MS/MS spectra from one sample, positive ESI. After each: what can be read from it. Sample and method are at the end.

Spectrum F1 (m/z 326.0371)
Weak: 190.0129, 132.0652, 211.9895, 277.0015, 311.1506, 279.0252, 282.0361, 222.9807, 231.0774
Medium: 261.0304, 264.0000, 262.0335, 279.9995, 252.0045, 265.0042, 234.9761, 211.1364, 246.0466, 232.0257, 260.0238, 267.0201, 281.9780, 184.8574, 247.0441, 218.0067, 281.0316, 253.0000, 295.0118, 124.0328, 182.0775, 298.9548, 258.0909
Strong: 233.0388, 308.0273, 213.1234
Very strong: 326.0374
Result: Best ion formula, uncertain: C11H12N5O3S2+. RT 2.0 min.

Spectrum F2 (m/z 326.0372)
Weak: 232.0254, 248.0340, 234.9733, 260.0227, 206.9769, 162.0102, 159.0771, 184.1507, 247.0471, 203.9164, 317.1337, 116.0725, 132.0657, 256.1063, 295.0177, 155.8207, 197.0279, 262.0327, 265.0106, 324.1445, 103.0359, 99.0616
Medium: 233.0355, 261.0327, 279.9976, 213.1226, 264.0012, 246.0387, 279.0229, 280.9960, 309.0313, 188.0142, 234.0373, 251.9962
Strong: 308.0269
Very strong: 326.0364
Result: Best ion formula, uncertain: C11H12N5O3S2+. RT 2.0 min.

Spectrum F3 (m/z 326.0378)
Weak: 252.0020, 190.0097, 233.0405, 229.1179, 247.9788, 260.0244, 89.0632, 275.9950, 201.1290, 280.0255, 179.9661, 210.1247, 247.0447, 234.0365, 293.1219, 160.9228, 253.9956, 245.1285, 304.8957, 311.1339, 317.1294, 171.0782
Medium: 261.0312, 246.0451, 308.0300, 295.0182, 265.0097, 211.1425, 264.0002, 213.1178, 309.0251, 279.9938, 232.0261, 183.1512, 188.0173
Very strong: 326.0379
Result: Precursor loses C2H6O to 279.9938. RT 2.1 min.

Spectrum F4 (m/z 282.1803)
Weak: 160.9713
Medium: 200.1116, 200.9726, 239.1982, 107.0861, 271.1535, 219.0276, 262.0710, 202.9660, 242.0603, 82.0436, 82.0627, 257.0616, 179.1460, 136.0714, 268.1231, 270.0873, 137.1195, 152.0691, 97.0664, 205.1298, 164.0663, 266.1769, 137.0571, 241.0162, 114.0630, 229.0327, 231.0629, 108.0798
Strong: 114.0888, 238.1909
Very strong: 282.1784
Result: Best ion formula, uncertain: C14H24N3O3+. This ion alone may not settle the call. RT 2.1 min.

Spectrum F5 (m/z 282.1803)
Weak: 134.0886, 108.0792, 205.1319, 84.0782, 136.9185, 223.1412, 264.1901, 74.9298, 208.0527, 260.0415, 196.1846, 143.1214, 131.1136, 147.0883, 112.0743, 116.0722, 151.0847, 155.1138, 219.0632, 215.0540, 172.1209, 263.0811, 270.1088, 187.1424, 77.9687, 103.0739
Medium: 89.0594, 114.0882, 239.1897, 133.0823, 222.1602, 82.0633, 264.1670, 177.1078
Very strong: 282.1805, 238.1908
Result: Precursor loses H2O to 264.1670. Fragments with one fitting formula: 89.0594 C4H9O2+. Commonly read as 89.0594 (polyethylene glycol unit), though other structures fit. RT 2.1 min.

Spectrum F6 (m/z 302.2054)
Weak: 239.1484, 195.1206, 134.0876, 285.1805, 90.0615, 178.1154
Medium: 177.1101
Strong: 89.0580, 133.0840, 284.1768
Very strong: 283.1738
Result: Reads as magnesium adduct ion (MgC16H31O2Na+). RT 2.1 min.

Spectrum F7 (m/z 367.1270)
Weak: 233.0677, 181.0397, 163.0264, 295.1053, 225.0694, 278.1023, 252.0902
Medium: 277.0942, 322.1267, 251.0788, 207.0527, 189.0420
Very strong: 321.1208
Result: Best ion formula, uncertain: C18H18F3N2O3+. A better scan would help confirm this. RT 2.2 min.

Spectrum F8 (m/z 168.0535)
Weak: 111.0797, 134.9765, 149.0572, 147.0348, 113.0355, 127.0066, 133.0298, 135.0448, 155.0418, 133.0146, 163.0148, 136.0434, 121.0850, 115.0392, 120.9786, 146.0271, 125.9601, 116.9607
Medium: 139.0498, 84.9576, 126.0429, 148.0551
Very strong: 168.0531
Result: Precursor loses H2O + NH3 to 133.0146, C2H2O to 126.0429. Fragments with one fitting formula: 121.0850 C5H13O3+. RT 2.2 min.

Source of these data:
Source: Homo sapiens
Acquired on: maXis impact HD
Material: stool (fecal swab)
Method: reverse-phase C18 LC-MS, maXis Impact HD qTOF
Extract: 90% ethanol-water
Project: American Gut Phase 1 - Metabolomics
